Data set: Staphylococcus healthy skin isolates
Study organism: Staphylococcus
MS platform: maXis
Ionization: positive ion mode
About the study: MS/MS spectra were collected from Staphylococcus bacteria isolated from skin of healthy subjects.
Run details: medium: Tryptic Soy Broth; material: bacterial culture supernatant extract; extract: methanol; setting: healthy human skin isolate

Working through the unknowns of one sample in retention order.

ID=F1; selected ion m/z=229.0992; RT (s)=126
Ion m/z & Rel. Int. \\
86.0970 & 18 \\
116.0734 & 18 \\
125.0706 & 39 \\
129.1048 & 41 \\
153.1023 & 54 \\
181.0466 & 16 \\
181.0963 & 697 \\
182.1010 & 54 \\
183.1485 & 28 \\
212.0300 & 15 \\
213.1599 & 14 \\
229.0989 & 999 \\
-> [M+H]+ of C10H16N2O2S; a weak lead is cyclo(methionylpropyl), CSCCC1NC(=O)C2CCCN2C1=O or something close to it.
Fragment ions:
  m/z 125.0706 C6H9N2O+ loss of C4H8OS
  m/z 153.1023 C8H13N2O+ loss of C2H4OS
  m/z 181.0963 C9H13N2O2+ loss of CH4S
  m/z 229.0989 precursor
Possible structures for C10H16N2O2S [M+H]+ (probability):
  cyclo(methionylpropyl), CSCCC1NC(=O)C2CCCN2C1=O, p=56%
  none of these, p=44%

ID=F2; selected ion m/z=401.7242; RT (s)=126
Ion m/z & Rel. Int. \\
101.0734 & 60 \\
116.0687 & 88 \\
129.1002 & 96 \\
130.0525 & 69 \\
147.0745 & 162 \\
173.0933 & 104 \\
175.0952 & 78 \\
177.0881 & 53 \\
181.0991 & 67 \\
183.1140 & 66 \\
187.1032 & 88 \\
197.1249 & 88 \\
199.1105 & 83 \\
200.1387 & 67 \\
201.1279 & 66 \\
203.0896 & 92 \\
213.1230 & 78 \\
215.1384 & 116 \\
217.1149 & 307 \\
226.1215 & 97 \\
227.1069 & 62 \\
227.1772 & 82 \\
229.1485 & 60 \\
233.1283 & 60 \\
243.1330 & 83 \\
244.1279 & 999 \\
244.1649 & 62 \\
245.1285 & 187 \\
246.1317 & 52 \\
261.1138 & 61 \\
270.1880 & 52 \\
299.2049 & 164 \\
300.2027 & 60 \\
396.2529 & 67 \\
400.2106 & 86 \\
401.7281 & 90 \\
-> Low-mass fragments fit 147.0745 C5H11N2O3+, 116.0687 C5H10NO2+.

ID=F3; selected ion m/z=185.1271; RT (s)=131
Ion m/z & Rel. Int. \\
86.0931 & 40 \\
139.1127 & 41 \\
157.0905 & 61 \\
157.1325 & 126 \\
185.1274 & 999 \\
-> Best ion formula, uncertain: C9H17N2O2+.

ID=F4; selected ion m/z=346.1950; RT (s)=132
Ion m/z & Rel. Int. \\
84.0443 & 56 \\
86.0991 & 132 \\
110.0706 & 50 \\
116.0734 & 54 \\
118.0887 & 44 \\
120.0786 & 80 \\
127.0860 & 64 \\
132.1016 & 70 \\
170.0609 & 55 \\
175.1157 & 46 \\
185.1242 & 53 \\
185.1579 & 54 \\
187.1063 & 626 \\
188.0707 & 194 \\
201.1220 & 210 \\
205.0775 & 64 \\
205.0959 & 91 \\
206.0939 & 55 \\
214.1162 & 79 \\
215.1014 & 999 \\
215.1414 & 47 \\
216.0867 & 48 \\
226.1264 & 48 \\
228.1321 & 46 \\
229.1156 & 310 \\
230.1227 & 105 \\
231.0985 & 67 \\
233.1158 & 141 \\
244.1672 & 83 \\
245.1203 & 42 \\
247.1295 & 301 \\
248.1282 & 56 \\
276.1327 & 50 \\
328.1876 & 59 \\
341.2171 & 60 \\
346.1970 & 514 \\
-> Best ion formula, uncertain: C15H28N3O6+.
Fragment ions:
  m/z 84.0443 C4H6NO+
  m/z 110.0706 C5H8N3+
  m/z 127.0860 C6H11N2O+
  m/z 132.1016 C6H14NO2+
  m/z 170.0609 C11H8NO+ loss of C4H20N2O5
  m/z 187.1063 C8H15N2O3+ loss of C7H13NO3
  m/z 188.0707 C11H10NO2+ loss of C4H18N2O4
  m/z 201.1220 C9H17N2O3+ loss of C6H11NO3
  m/z 214.1162 C9H16N3O3+ loss of C6H12O3
  m/z 215.1014 C9H15N2O4+ loss of C6H13NO2
  m/z 216.0867 C9H14NO5+ loss of C6H14N2O
  m/z 226.1264 C8H20NO6+ loss of C7H8N2
  m/z 228.1321 C10H18N3O3+ loss of C5H10O3
  m/z 229.1156 C10H17N2O4+ loss of C5H11NO2
  m/z 233.1158 C14H17O3+ loss of CH11N3O3
  m/z 244.1672 C11H22N3O3+ loss of C4H6O3
  m/z 247.1295 C10H19N2O5+ loss of C5H9NO
  m/z 248.1282 C14H18NO3+ loss of CH10N2O3
  m/z 276.1327 C14H18N3O3+ loss of CH10O3
  m/z 328.1876 C15H26N3O5+ loss of H2O
  m/z 346.1970 precursor
Possible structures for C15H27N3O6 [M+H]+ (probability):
  Leu-Asp-Val, CC(C)CC(N)C(=O)NC(CC(=O)O)C(=O)NC(C(=O)O)C(C)C, p=14%
  Val-Asp-Ile, CCC(C)C(NC(=O)C(CC(=O)O)NC(=O)C(N)C(C)C)C(=O)O, p=11%
  Val-Asp-Leu, CC(C)CC(NC(=O)C(CC(=O)O)NC(=O)C(N)C(C)C)C(=O)O, p=8%
  Ile-Asp-Val, CCC(C)C(N)C(=O)NC(CC(=O)O)C(=O)NC(C(=O)O)C(C)C, p=6%
  none of these, p=61%

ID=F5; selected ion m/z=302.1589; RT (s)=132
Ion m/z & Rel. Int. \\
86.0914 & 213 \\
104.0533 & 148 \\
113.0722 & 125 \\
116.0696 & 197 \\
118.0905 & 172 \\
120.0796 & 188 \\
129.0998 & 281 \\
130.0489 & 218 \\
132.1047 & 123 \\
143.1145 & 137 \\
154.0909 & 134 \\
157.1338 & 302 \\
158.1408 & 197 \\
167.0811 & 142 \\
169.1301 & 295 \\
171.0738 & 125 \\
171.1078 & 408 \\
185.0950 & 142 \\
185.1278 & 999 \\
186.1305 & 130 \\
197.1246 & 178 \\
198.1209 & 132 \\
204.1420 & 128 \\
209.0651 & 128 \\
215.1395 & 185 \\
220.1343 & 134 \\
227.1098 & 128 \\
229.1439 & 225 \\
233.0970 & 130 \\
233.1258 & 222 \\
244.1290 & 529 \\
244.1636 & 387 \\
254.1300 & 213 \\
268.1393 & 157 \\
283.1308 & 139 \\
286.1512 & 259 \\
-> Low-mass fragments fit 116.0696 C5H10NO2+, 113.0722 C5H9N2O+.

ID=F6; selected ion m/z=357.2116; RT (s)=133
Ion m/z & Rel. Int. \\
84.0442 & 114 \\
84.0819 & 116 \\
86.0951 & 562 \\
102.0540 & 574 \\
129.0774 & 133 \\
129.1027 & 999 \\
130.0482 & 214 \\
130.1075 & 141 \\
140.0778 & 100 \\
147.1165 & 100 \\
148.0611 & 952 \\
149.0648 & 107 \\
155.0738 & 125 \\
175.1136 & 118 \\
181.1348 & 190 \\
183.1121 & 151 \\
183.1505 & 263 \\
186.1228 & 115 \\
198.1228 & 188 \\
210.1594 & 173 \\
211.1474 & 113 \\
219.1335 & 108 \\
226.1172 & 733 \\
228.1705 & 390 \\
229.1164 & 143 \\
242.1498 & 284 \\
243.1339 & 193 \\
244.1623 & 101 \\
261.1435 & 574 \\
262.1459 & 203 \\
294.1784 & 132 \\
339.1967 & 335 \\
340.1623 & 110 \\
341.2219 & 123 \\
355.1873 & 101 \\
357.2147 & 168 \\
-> Ion C16H29N4O5+, likely [M+H]+ of C16H28N4O5; structure open.
Fragment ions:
  m/z 84.0442 C4H6NO+
  m/z 84.0819 C5H10N+
  m/z 86.0951 C5H12N+
  m/z 102.0540 C4H8NO2+
  m/z 129.0774 C4H9N4O+
  m/z 129.1027 C6H13N2O+
  m/z 147.1165 C11H15+
  m/z 148.0611 C5H10NO4+
  m/z 175.1136 C12H15O+ loss of C4H14N4O4
  m/z 181.1348 C10H17N2O+ loss of C6H12N2O4
  m/z 183.1121 C9H15N2O2+ loss of C7H14N2O3
  m/z 183.1505 C10H19N2O+ loss of C6H10N2O4
  m/z 186.1228 C8H16N3O2+ loss of C8H13NO3
  m/z 198.1228 C9H16N3O2+ loss of C7H13NO3
  m/z 210.1594 C11H20N3O+ loss of C5H9NO4
  m/z 219.1335 C9H19N2O4+ loss of C7H10N2O
  m/z 226.1172 C10H16N3O3+ loss of C6H13NO2
  m/z 228.1705 C11H22N3O2+ loss of C5H7NO3
  m/z 229.1164 C10H17N2O4+ loss of C6H12N2O
  m/z 242.1498 C11H20N3O3+ loss of C5H9NO2
  m/z 243.1339 C11H19N2O4+ loss of C5H10N2O
  m/z 244.1623 C11H22N3O3+ loss of C5H7NO2
  m/z 261.1435 C11H21N2O5+ loss of C5H8N2
  m/z 294.1784 C15H24N3O3+ loss of CH5NO2
  m/z 357.2147 precursor

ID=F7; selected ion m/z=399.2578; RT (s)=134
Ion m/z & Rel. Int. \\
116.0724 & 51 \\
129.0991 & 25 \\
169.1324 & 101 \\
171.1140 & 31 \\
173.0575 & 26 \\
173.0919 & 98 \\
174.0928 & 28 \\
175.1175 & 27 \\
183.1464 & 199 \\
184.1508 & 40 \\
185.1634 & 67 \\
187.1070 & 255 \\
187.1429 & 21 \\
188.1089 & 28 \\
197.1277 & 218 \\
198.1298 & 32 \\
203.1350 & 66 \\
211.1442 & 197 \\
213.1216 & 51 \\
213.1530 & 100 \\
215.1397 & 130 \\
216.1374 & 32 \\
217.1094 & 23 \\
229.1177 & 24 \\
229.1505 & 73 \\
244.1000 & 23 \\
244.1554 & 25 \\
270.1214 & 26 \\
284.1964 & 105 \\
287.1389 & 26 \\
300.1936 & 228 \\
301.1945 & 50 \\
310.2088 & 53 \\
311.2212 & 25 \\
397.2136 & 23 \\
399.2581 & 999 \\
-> Ion C19H35N4O5+, likely [M+H]+ of C19H34N4O5; structure open. Class: Polypeptides. A better scan would help confirm this.
Fragment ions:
  m/z 169.1324 C9H17N2O+
  m/z 171.1140 C8H15N2O2+
  m/z 173.0919 C7H13N2O3+
  m/z 175.1175 C6H15N4O2+
  m/z 185.1634 C10H21N2O+
  m/z 187.1070 C8H15N2O3+
  m/z 187.1429 C9H19N2O2+
  m/z 197.1277 C10H17N2O2+
  m/z 211.1442 C11H19N2O2+ loss of C8H16N2O3
  m/z 213.1216 C10H17N2O3+ loss of C9H18N2O2
  m/z 215.1397 C10H19N2O3+ loss of C9H16N2O2
  m/z 216.1374 C14H18NO+ loss of C5H17N3O4
  m/z 229.1177 C10H17N2O4+ loss of C9H18N2O
  m/z 244.1554 C12H22NO4+ loss of C7H13N3O
  m/z 284.1964 C14H26N3O3+ loss of C5H9NO2
  m/z 300.1936 C14H26N3O4+ loss of C5H9NO
  m/z 310.2088 C16H28N3O3+ loss of C3H7NO2
  m/z 399.2581 precursor

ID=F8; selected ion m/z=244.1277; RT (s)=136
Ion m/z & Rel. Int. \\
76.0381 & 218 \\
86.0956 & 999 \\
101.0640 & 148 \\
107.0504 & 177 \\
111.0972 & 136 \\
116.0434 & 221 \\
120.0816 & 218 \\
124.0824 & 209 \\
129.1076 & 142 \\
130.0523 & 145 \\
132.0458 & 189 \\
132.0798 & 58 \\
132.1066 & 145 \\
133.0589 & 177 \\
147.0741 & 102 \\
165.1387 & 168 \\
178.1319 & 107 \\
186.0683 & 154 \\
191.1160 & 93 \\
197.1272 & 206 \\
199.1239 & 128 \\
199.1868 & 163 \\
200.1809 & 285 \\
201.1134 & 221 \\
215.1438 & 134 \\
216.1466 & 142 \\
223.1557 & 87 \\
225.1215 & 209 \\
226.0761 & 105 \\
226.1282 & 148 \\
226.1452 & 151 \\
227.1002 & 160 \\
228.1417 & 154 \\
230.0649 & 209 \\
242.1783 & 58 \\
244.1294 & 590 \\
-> Best ion formula, uncertain: C10H18N3O4+. A better scan would help confirm this.

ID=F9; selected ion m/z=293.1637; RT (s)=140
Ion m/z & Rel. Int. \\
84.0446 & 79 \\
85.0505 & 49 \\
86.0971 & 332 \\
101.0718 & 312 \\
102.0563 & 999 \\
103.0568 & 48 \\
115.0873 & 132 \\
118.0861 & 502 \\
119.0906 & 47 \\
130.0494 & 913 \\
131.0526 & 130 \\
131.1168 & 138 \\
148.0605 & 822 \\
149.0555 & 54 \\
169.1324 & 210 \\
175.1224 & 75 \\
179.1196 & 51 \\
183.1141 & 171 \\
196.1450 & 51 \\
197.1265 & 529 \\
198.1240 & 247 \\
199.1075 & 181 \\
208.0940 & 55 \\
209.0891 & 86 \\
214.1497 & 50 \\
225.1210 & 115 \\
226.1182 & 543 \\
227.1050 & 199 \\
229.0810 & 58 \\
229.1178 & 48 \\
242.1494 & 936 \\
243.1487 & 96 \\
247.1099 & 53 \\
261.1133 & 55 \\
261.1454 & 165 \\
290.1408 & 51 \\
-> Low-mass fragments fit 118.0861 C5H12NO2+, 115.0873 C5H11N2O+, 102.0563 C4H8NO2+, 101.0718 C4H9N2O+, 86.0971 C5H12N+.

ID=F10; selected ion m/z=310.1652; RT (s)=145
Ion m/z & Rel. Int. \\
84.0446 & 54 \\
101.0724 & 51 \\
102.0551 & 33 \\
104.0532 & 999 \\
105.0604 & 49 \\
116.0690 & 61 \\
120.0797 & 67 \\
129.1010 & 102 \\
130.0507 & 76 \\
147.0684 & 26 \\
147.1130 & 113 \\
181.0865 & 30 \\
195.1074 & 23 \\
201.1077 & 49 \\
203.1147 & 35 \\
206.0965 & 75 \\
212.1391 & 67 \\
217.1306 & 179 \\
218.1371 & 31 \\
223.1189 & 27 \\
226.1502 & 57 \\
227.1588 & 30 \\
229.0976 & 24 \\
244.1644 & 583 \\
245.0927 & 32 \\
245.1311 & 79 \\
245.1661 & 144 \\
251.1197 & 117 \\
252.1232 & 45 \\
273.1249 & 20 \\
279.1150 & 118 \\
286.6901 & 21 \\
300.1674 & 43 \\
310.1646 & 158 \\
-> Low-mass fragments fit 116.0690 C5H10NO2+, 101.0724 C4H9N2O+.

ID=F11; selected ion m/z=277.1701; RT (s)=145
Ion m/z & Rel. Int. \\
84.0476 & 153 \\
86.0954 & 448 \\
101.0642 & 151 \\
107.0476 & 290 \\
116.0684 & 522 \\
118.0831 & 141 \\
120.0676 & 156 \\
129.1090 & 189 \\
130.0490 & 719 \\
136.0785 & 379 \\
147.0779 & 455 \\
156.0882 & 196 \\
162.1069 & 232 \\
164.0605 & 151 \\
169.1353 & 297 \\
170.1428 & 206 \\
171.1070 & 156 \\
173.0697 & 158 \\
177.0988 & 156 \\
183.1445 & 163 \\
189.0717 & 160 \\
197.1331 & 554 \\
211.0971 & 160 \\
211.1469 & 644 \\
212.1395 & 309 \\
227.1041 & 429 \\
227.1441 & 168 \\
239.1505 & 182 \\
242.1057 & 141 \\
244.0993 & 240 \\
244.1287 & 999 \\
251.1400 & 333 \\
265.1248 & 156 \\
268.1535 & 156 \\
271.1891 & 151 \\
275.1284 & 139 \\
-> Low-mass fragments fit 169.1353 C9H17N2O+, 86.0954 C5H12N+.

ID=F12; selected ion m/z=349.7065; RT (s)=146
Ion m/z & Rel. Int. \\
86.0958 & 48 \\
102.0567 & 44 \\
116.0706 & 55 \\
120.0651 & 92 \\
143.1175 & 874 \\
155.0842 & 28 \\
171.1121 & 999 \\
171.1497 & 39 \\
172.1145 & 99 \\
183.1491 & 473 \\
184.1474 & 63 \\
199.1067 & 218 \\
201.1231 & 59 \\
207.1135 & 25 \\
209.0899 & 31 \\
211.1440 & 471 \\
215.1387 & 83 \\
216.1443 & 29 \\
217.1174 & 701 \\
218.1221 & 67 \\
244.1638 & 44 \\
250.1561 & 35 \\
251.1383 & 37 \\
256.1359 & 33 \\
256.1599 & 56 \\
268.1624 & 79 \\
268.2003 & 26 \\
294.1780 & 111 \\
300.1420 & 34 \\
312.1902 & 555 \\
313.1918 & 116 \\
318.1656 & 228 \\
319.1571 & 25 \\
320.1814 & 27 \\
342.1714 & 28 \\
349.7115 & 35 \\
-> Low-mass fragments fit 120.0651 C4H10NO3+, 116.0706 C5H10NO2+.

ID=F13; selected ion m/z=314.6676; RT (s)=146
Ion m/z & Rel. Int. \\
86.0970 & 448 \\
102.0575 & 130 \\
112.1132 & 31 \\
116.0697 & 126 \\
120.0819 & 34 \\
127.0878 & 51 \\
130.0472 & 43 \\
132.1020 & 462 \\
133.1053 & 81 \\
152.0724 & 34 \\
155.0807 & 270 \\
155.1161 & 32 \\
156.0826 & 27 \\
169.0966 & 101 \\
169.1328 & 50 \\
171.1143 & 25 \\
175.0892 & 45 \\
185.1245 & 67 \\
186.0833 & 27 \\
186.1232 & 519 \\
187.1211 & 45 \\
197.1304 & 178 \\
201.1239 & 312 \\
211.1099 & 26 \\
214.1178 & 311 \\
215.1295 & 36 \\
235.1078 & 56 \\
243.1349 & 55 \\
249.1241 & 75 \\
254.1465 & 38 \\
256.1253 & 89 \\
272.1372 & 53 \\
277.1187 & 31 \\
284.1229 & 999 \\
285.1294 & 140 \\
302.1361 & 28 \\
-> Low-mass fragments fit 86.0970 C5H12N+.

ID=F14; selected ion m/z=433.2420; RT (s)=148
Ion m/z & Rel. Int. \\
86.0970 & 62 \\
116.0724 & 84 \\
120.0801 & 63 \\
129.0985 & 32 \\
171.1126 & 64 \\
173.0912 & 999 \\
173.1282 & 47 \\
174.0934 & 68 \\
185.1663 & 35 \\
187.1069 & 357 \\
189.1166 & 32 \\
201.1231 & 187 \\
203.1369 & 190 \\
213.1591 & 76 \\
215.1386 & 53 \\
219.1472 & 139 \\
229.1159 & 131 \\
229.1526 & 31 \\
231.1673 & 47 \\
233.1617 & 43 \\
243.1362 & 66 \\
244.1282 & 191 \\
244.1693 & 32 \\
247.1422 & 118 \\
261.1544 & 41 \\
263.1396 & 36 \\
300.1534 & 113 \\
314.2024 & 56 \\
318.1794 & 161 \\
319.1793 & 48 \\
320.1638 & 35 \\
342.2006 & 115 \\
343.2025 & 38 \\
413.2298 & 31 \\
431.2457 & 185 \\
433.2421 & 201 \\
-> [M+H]+ of C22H32N4O5; a weak lead is CC(NC(=O)C(NC(=O)C(N)Cc1ccccc1)C(C)C)C(=O)N1CCCC1C(=O)O or something close to it.
Fragment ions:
  m/z 86.0970 C5H12N+
  m/z 116.0724 C5H10NO2+
  m/z 120.0801 C8H10N+
  m/z 171.1126 C8H15N2O2+
  m/z 173.0912 C7H13N2O3+
  m/z 173.1282 C8H17N2O2+
  m/z 187.1069 C8H15N2O3+
  m/z 201.1231 C9H17N2O3+
  m/z 203.1369 C9H19N2O3+
  m/z 213.1591 C11H21N2O2+
  m/z 215.1386 C10H19N2O3+
  m/z 229.1159 C10H17N2O4+
  m/z 231.1673 C11H23N2O3+
  m/z 233.1617 C9H21N4O3+
  m/z 244.1282 C10H18N3O4+ loss of C12H15NO
  m/z 261.1544 C10H21N4O4+ loss of C12H12O
  m/z 300.1534 C13H22N3O5+ loss of C9H11N
  m/z 318.1794 C17H24N3O3+ loss of C5H9NO2
  m/z 342.2006 C16H28N3O5+ loss of C6H5N
  m/z 433.2421 precursor
Possible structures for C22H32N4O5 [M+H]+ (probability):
  CC(NC(=O)C(NC(=O)C(N)Cc1ccccc1)C(C)C)C(=O)N1CCCC1C(=O)O, p=38%
  none of these, p=62%

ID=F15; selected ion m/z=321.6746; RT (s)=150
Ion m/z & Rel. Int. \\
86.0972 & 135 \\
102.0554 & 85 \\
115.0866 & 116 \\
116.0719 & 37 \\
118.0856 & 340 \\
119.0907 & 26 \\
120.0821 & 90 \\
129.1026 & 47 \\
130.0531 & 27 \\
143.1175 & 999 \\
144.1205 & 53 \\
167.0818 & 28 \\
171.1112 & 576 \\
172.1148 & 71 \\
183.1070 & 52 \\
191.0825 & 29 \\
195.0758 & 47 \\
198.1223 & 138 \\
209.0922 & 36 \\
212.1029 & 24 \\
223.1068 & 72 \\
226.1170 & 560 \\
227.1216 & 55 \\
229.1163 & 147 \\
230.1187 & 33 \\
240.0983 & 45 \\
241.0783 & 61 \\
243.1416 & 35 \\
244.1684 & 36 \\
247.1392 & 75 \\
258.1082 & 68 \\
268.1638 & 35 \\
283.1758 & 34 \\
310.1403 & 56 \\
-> Low-mass fragments fit 118.0856 C5H12NO2+, 115.0866 C5H11N2O+, 102.0554 C4H8NO2+, 86.0972 C5H12N+.

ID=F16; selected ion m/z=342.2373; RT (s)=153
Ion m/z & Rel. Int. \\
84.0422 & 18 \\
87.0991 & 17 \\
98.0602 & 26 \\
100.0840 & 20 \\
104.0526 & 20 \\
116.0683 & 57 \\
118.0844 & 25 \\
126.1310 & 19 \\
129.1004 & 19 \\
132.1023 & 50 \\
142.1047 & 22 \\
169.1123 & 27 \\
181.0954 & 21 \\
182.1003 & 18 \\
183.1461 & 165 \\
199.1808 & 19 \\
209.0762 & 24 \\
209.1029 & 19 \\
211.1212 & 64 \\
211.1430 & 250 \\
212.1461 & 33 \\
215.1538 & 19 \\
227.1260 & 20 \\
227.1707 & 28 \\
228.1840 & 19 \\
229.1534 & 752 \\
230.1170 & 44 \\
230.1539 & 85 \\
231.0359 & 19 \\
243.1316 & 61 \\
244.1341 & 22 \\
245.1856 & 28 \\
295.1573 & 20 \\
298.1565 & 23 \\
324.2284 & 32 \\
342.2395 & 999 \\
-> Likely diprotin A, CCC(C)C(N)C(=O)N1CCCC1C(=O)NC(C(=O)O)C(C)CC or a close isomer (C17H31N3O4, [M+H]+). Class: Carboxylic acids and derivatives.
Fragment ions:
  m/z 132.1023 C6H14NO2+
  m/z 211.1212 C14H15N2+ loss of C3H17NO4
  m/z 211.1430 C11H19N2O2+ loss of C6H13NO2
  m/z 229.1534 C11H21N2O3+ loss of C6H11NO
  m/z 243.1316 C11H19N2O4+ loss of C6H13N
  m/z 324.2284 C17H30N3O3+ loss of H2O
  m/z 342.2395 precursor
Possible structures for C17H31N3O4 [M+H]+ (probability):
  diprotin A, CCC(C)C(N)C(=O)N1CCCC1C(=O)NC(C(=O)O)C(C)CC, p=43%
  Ile-Pro-Leu, CCC(C)C(N)C(=O)N1CCCC1C(=O)NC(CC(C)C)C(=O)O, p=6%
  Leu-Pro-Ile, CCC(C)C(NC(=O)C1CCCN1C(=O)C(N)CC(C)C)C(=O)O, p=3%
  CCC(C)C(N)C(=O)N1CCCC1C(=O)NC(C(=O)OC)C(C)C (in silico), p=3%
  none of these, p=45%
